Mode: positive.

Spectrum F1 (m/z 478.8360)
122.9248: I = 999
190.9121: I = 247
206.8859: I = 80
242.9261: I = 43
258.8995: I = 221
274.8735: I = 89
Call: Likely inorganic or metal-containing ion. Retention time: 1.8 min.

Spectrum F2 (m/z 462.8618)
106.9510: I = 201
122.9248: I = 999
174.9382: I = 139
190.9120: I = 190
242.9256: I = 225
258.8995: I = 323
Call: Likely inorganic or metal-containing ion. Retention time: 1.8 min.

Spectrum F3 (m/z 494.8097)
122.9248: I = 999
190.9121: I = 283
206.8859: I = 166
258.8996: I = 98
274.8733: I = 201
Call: Likely inorganic or metal-containing ion. Retention time: 1.8 min.

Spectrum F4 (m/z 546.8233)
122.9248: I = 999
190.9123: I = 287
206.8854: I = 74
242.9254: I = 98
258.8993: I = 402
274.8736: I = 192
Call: Likely inorganic or metal-containing ion. Retention time: 1.8 min.

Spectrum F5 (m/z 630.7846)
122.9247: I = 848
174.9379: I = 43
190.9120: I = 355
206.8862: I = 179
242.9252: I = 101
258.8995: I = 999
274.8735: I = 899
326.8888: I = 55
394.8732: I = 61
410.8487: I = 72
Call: Likely inorganic or metal-containing ion. Retention time: 1.8 min.

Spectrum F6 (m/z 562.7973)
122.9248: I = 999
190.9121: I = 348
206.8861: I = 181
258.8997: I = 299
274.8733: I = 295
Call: Likely inorganic or metal-containing ion. Retention time: 1.8 min.

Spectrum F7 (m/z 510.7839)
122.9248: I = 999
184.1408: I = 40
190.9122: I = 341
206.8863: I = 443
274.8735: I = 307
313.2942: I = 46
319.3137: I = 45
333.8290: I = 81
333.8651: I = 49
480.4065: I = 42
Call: Likely inorganic or metal-containing ion. Retention time: 1.8 min.

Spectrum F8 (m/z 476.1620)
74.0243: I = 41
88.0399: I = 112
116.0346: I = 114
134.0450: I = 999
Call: Tentative composition C16H30NO15+. This scan alone may not settle the call. Retention time: 1.9 min.

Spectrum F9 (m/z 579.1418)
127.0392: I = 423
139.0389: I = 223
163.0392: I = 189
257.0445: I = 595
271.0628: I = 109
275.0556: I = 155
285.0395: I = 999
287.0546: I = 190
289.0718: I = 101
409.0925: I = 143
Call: By mass alone: 127.0392 C6H7O3+. Ranked ion formulas (unconfirmed): C20H27N4O16+ (84% of fragment height). Retention time: 3.4 min.

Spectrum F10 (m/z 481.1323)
85.0290: I = 68 <C4H5O2+>
317.0844: I = 196
319.0452: I = 889 <C15H11O8+>
481.1322: I = 999 <C22H25O12+ (precursor)>
Call: Ion C22H25O12+, likely [M+H]+ of C22H24O12; structure open. This scan alone may not settle the call. Retention time: 3.7 min.

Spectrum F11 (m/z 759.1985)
85.0289: I = 122 <C4H5O2+>
129.0545: I = 92 <C6H9O3+>
151.1400: I = 62
208.9835: I = 60
211.8201: I = 57
303.0494: I = 108 <C15H11O7+>
319.0453: I = 999 <C15H11O8+>
377.7374: I = 61
462.0724: I = 68
718.7484: I = 70
Call: Tentatively CC1OC(OCC2OC(Oc3c(-c4cc(O)c(O)c(O)c4)oc4cc(O)cc(O)c4c3=O)C(OC3OCC(O)C(O)C3O)C(O)C2O)C(O)C(O)C1O or a related isomer (C32H38O21, [M+H]+). Likely class: Flavonoids. Retention time: 3.9 min.
Candidates for C32H38O21 [M+H]+, with the chance of each: CC1OC(Oc2c(-c3cc(O)c(OC4OCC(O)C(O)C4O)c(O)c3)oc3cc(O)cc(O)c3c2=O)C(OC2OC(CO)C(O)C(O)C2O)C(O)C1O, p=0.14; CC1OC(OCC2OC(Oc3c(-c4cc(O)c(O)c(O)c4)oc4cc(O)cc(O)c4c3=O)C(OC3OCC(O)C(O)C3O)C(O)C2O)C(O)C(O)C1O, p=0.11; something else, p=0.75

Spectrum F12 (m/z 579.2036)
127.0392: I = 820 <C6H7O3+>
139.0391: I = 339 <C7H7O3+>
163.0390: I = 267 <C9H7O3+>
271.0600: I = 283 <C15H11O5+>
275.0551: I = 324 <C14H11O6+>
287.0550: I = 353 <C15H11O6+>
289.0708: I = 274 <C15H13O6+>
291.0864: I = 297 <C15H15O6+>
409.0918: I = 455
579.2058: I = 999 <C26H36NaO13+ (precursor)>
Call: Tentative composition C26H36NaO13+. Retention time: 3.9 min.

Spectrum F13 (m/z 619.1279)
307.8721: I = 46
317.0848: I = 999 <C11H18NaO9+>
325.0324: I = 94 <C15H10NaO7+>
333.7349: I = 69
333.7769: I = 161
415.7346: I = 47
490.7388: I = 50
549.6269: I = 47
570.9700: I = 46
619.1270: I = 665 <C26H28NaO16+ (precursor)>
Call: Ion C26H28NaO16+, likely [M+Na]+ of C26H28O16; structure open. Retention time: 3.9 min.
Candidates for C26H28O16 [M+Na]+, with the chance of each: O=c1c(OC2OC(COC3OCC(O)(CO)C3O)C(O)C(O)C2O)c(-c2ccc(O)c(O)c2)oc2cc(O)cc(O)c12, p=0.06; O=c1c(O)c(-c2ccc(O)c(O)c2)oc2cc(OC3OC(CO)C(O)C(OC4OCC(O)C(O)C4O)C3O)cc(O)c12, p=0.05; Quercetin 3-sambubioside, O=c1c(OC2OC(CO)C(O)C(O)C2OC2OCC(O)C(O)C2O)c(-c2ccc(O)c(O)c2)oc2cc(O)cc(O)c12, p=0.05; Quercetin-3-O-vicianoside, O=c1c(OC2OC(COC3OCC(O)C(O)C3O)C(O)C(O)C2O)c(-c2ccc(O)c(O)c2)oc2cc(O)cc(O)c12, p=0.04; O=c1c(O)c(-c2ccc(O)c(O)c2)oc2cc(OC3OC(COC4OCC(O)C(O)C4O)C(O)C(O)C3O)cc(O)c12, p=0.04; something else, p=0.76

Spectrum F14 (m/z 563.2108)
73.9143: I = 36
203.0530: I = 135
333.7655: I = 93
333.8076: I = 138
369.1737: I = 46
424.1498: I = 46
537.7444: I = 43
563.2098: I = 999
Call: Tentative composition C26H36NaO12+. This scan alone may not settle the call. Retention time: 4.1 min.

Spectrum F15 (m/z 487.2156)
163.0390: I = 26 <C9H7O3+>
333.0794: I = 487 <C11H18NaO10+>
335.0949: I = 148 <C11H20NaO10+>
487.2155: I = 999 <C21H36NaO11+ (precursor)>
Call: Tentatively C=CC(C)(CCC=C(C)CO)OC1OC(COC2OCC(O)C(O)C2O)C(O)C(O)C1O or a related isomer (C21H36O11, [M+Na]+). Retention time: 4.1 min.
Candidates for C21H36O11 [M+Na]+, with the chance of each: C=CC(C)(CCC=C(C)CO)OC1OC(COC2OCC(O)C(O)C2O)C(O)C(O)C1O, p=0.17; something else, p=0.83

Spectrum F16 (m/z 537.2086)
166.0865: I = 260 <C9H12NO2+>
190.0501: I = 46 <C10H8NO3+>
204.0658: I = 881 <C11H10NO3+>
273.1234: I = 66 <C15H17N2O3+>
301.1185: I = 999 <C16H17N2O4+>
319.1294: I = 53 <C16H19N2O5+>
325.1188: I = 57 <C18H17N2O4+>
343.1292: I = 540 <C18H19N2O5+>
357.1445: I = 154 <C19H21N2O5+>
375.1538: I = 44 <C19H23N2O6+>
Call: Ion C25H33N2O11+, likely [M+H]+ of C25H32N2O11; structure open. Retention time: 4.1 min.

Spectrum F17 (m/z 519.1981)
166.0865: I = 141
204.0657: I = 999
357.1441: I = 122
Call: Losses from the precursor: C6H10O5 to 357.1441. Ranked ion formulas (unconfirmed): C25H31N2O10+ (97% of fragment height); C26H35N2O5S2+ (100% of fragment height). If C25H31N2O10+: peaks explained: 357.1441 C19H21N2O5+, 204.0657 C11H10NO3+, 166.0865 C9H12NO2+. Retention time: 4.1 min.

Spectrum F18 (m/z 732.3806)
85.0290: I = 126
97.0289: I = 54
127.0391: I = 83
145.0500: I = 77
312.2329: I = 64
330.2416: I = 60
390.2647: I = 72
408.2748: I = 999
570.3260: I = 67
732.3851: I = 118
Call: Losses from the precursor: C12H20O10 to 408.2748. Ranked ion formulas (unconfirmed): C35H58NO15+ (88% of fragment height). The first would be C35H54O15 as [M+NH4]+. If C35H58NO15+: peaks explained: 570.3260 C29H48NO10+, 408.2748 C23H38NO5+, 390.2647 C23H36NO4+, 330.2416 C21H32NO2+, 312.2329 C21H30NO+, 145.0500 C6H9O4+, 127.0391 C6H7O3+, 97.0289 C5H5O2+, 85.0290 C4H5O2+. Retention time: 4.2 min.

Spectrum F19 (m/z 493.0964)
158.9974: I = 53
177.0551: I = 143 <C10H9O3+>
178.0581: I = 104
245.0422: I = 999 <C11H10NaO5+>
271.0424: I = 118 <C9H12NaO8+>
331.1385: I = 63
339.0378: I = 83
407.0958: I = 314 <C17H20NaO10+>
449.1059: I = 858 <C19H22NaO11+>
493.0964: I = 818 <C20H22NaO13+ (precursor)>
Call: Ion C20H22NaO13+, likely [M+Na]+ of C20H22O13; structure open. Retention time: 4.2 min.

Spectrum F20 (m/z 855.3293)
204.0658: I = 178 <C11H10NO3+>
301.1184: I = 386 <C16H17N2O4+>
319.1291: I = 999 <C16H19N2O5+>
337.1395: I = 302 <C16H21N2O6+>
357.1446: I = 63 <C19H21N2O5+>
Call: Ion C41H51N4O16+, likely [M+H]+ of C41H50N4O16; structure open. Retention time: 4.2 min.

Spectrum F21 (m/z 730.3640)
85.0290: I = 378 <C4H5O2+>
109.0288: I = 914 <C6H5O2+>
127.0393: I = 724 <C6H7O3+>
145.0495: I = 233 <C6H9O4+>
187.0606: I = 294 <C8H11O5+>
205.0708: I = 981 <C8H13O6+>
303.0489: I = 226 <C15H11O7+>
364.2478: I = 999 <C21H34NO4+>
406.2594: I = 740 <C23H36NO5+>
730.3629: I = 225 <C35H56NO15+ (precursor)>
Call: Ion C35H56NO15+, likely [M+H]+ of C35H55NO15; structure open. Retention time: 4.2 min.

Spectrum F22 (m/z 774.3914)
85.0290: I = 279 <C4H5O2+>
109.0287: I = 695 <C6H5O2+>
127.0391: I = 663 <C6H7O3+>
145.0493: I = 194 <C6H9O4+>
169.0496: I = 238 <C8H9O4+>
187.0604: I = 327 <C8H11O5+>
205.0707: I = 863 <C8H13O6+>
312.2334: I = 106 <C21H30NO+>
408.2747: I = 999 <C23H38NO5+>
774.3919: I = 132 <C37H60NO16+ (precursor)>
Call: Ion C37H60NO16+, likely [M+H]+ of C37H59NO16; structure open. Retention time: 4.3 min.

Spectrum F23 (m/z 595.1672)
161.0597: I = 276 <C10H9O2+>
191.0708: I = 186 <C11H11O3+>
192.0782: I = 259 <C11H12O3+•>
193.0862: I = 261 <C11H13O3+>
223.0239: I = 268 <C10H7O6+>
287.0549: I = 55 <C15H11O6+>
333.7423: I = 59
383.0765: I = 727 <C20H15O8+>
415.1026: I = 401 <C21H19O9+>
433.1131: I = 999 <C21H21O10+>
Call: Tentative composition C27H31O15+. Retention time: 4.3 min.

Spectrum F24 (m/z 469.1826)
191.0817: I = 609 <C10H11N2O2+>
289.1184: I = 190 <C15H17N2O4+>
307.1291: I = 999 <C15H19N2O5+>
325.1397: I = 887 <C15H21N2O6+>
331.1292: I = 213 <C17H19N2O5+>
349.1398: I = 164 <C17H21N2O6+>
397.1401: I = 135 <C21H21N2O6+>
415.1505: I = 256 <C21H23N2O7+>
433.1612: I = 255 <C21H25N2O8+>
451.1715: I = 237 <C21H27N2O9+>
Call: Tentative composition C21H29N2O10+. Retention time: 4.4 min.

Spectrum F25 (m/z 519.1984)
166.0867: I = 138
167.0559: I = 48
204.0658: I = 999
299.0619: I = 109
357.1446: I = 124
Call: Losses from the precursor: C6H10O5 to 357.1446. Ranked ion formulas (unconfirmed): C26H35N2O5S2+ (91% of fragment height). Retention time: 4.5 min.

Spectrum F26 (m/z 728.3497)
85.0290: I = 280 <C4H5O2+>
97.0290: I = 125 <C5H5O2+>
109.0288: I = 711 <C6H5O2+>
127.0392: I = 608 <C6H7O3+>
145.0498: I = 198 <C6H9O4+>
169.0496: I = 195 <C8H9O4+>
187.0603: I = 273 <C8H11O5+>
205.0709: I = 647 <C8H13O6+>
362.2328: I = 999 <C21H32NO4+>
728.3469: I = 139 <C35H54NO15+ (precursor)>
Call: Tentative composition C35H54NO15+. Retention time: 4.5 min.

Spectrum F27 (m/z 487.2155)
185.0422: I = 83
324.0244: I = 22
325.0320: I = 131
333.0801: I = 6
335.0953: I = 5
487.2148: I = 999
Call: Tentative composition C21H36NaO11+. This scan alone may not settle the call. Retention time: 4.5 min.

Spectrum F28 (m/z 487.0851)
185.0422: I = 84 <C6H10NaO5+>
324.0236: I = 24 <C15H9NaO7+•>
325.0319: I = 141 <C15H10NaO7+>
487.0854: I = 999 <C21H20NaO12+ (precursor)>
Call: Tentatively Hyperoside, O=c1c(OC2OC(CO)C(O)C(O)C2O)c(-c2ccc(O)c(O)c2)oc2cc(O)cc(O)c12 or a related isomer (C21H20O12, [M+Na]+). Retention time: 4.5 min.
Candidates for C21H20O12 [M+Na]+, with the chance of each: Hyperoside, O=c1c(OC2OC(CO)C(O)C(O)C2O)c(-c2ccc(O)c(O)c2)oc2cc(O)cc(O)c12, p=0.65; Isoquercitroside, O=c1c(OC2OC(C(O)CO)C(O)C2O)c(-c2ccc(O)c(O)c2)oc2cc(O)cc(O)c12, p=0.08; something else, p=0.27

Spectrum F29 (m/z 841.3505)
166.0866: I = 374 <C9H12NO2+>
315.1339: I = 307 <C17H19N2O4+>
325.1187: I = 289 <C18H17N2O4+>
337.1186: I = 692 <C19H17N2O4+>
464.2208: I = 451
490.1985: I = 999 <C27H28N3O6+>
522.2237: I = 304 <C28H32N3O7+>
647.2690: I = 338
652.2504: I = 621 <C33H38N3O11+>
684.2770: I = 252 <C34H42N3O12+>
Call: Tentatively COC(=O)C1C(=O)c2c([nH]c(Cc3[nH]c(C=O)c(C)c3CCOC3OC(CO)C(O)C(O)C3O)c2C)C1c1[nH]c(CC2NC(=O)C(C(O)CO)=C2C)c(C)c1CCC(=O)O or a related isomer (C41H52N4O15, [M+H]+). Retention time: 4.6 min.
Candidates for C41H52N4O15 [M+H]+, with the chance of each: COC(=O)C1C(=O)c2c([nH]c(Cc3[nH]c(C=O)c(C)c3CCOC3OC(CO)C(O)C(O)C3O)c2C)C1c1[nH]c(CC2NC(=O)C(C(O)CO)=C2C)c(C)c1CCC(=O)O, p=0.67; something else, p=0.33

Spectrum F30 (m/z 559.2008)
203.0526: I = 85 <C6H12NaO6+>
291.1570: I = 44 <C15H24NaO4+>
293.1373: I = 85
335.1462: I = 81 <C16H24NaO6+>
353.1568: I = 122 <C16H26NaO7+>
397.1481: I = 95 <C17H26NaO9+>
411.1995: I = 279 <C19H32NaO8+>
455.1869: I = 165 <C20H32NaO10+>
515.2117: I = 208 <C22H36NaO12+>
559.2009: I = 999 <C23H36NaO14+ (precursor)>
Call: Ion C23H36NaO14+, likely [M+Na]+ of C23H36O14; structure open. This scan alone may not settle the call. Retention time: 4.7 min.

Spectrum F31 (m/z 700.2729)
138.0920: I = 115 <C8H12NO+>
166.0860: I = 685 <C9H12NO2+>
271.0963: I = 102 <C16H15O4+>
333.8117: I = 230
341.1142: I = 227 <C18H17N2O5+>
353.1120: I = 167 <C19H17N2O5+>
373.1396: I = 88 <C19H21N2O6+>
506.1931: I = 999 <C27H28N3O7+>
538.2190: I = 200 <C28H32N3O8+>
648.5578: I = 95
Call: Tentative composition C34H42N3O13+. Retention time: 4.7 min.

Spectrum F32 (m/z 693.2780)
167.0705: I = 185 <C9H11O3+>
168.0737: I = 75
204.0655: I = 147 <C11H10NO3+>
209.0814: I = 59
211.0966: I = 236 <C11H15O4+>
212.1005: I = 74
301.1183: I = 452 <C16H17N2O4+>
319.1291: I = 999 <C16H19N2O5+>
333.8258: I = 76
337.1395: I = 169 <C16H21N2O6+>
Call: Ion C35H41N4O11+, likely [M+H]+ of C35H40N4O11; structure open. Retention time: 4.7 min.
Candidates for C35H40N4O11 [M+H]+, with the chance of each: COC(=O)C1C(=O)c2c([nH]c(Cc3[nH]c(C=O)c(C)c3CCO)c2C)C1c1[nH]c(C=C2NC(=O)C(C(O)CO)=C2CO)c(C)c1CCC(=O)O (in silico), p=0.11; something else, p=0.89

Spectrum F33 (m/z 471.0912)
78.9042: I = 11
128.8726: I = 10
149.1325: I = 11
185.0426: I = 110 <C6H10NaO5+>
189.1635: I = 13
203.1802: I = 12
308.0294: I = 58 <C15H9NaO6+•>
309.0371: I = 210 <C15H10NaO6+>
466.6562: I = 14
471.0905: I = 999 <C21H20NaO11+ (precursor)>
Call: Likely Kaempferol-3-O-glucoside, O=c1c(OC2OC(CO)C(O)C(O)C2O)c(-c2ccc(O)cc2)oc2cc(O)cc(O)c12 or a close isomer (C21H20O11, [M+Na]+). Likely class: Flavonoids. Retention time: 4.8 min.
Candidates for C21H20O11 [M+Na]+, with the chance of each: Kaempferol-3-O-glucoside, O=c1c(OC2OC(CO)C(O)C(O)C2O)c(-c2ccc(O)cc2)oc2cc(O)cc(O)c12, p=0.80; kaempferol 3-O-glucofuranoside, O=c1c(OC2OC(C(O)CO)C(O)C2O)c(-c2ccc(O)cc2)oc2cc(O)cc(O)c12, p=0.04; something else, p=0.16

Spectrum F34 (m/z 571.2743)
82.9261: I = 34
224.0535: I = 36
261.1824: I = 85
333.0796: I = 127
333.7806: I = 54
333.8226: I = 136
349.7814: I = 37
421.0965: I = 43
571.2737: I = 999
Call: Tentative composition C26H44NaO12+. This scan alone may not settle the call. Retention time: 4.8 min.

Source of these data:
Source: Hibiscus sabdariffa
MS platform: Orbitrap Fusion
Run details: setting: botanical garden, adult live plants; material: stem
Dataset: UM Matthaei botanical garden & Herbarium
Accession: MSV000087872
